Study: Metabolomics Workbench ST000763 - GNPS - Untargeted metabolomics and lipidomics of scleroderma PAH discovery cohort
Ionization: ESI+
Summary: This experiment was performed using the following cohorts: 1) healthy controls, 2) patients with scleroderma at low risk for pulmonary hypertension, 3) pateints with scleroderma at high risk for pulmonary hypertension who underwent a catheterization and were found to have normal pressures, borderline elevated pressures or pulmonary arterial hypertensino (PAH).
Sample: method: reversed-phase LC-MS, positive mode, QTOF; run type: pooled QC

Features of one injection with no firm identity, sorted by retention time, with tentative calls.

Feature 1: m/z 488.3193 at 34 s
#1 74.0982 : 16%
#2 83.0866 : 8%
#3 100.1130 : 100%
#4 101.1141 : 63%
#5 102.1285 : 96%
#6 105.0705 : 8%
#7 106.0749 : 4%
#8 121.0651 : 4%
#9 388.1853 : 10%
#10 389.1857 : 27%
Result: By mass alone: 105.0705 C8H9+, 102.1285 C6H16N+, 100.1130 C6H14N+, 83.0866 C6H11+.

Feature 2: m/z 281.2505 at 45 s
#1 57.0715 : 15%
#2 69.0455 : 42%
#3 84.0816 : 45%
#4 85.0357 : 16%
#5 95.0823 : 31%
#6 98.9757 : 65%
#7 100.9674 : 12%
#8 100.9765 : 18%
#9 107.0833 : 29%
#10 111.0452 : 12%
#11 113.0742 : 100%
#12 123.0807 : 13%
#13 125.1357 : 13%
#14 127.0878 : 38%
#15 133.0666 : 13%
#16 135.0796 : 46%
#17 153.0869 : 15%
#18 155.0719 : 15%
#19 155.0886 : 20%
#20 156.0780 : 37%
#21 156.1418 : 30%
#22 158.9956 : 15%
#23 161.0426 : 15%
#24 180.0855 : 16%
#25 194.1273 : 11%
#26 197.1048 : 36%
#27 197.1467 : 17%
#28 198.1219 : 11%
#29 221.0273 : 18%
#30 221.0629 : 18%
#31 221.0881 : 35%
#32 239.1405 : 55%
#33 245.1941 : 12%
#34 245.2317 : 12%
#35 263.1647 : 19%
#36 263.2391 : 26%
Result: By mass alone: 111.0452 C6H7O2+, 69.0455 C3H5N2+.

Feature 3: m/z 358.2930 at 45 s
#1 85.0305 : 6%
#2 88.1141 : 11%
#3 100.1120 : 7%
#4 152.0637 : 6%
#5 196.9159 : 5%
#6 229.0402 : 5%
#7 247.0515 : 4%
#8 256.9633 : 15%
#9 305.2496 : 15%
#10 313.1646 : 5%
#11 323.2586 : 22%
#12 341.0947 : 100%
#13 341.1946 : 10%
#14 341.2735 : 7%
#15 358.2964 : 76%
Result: Best ion formula, uncertain: C20H40NO4+. This scan alone may not settle the call.
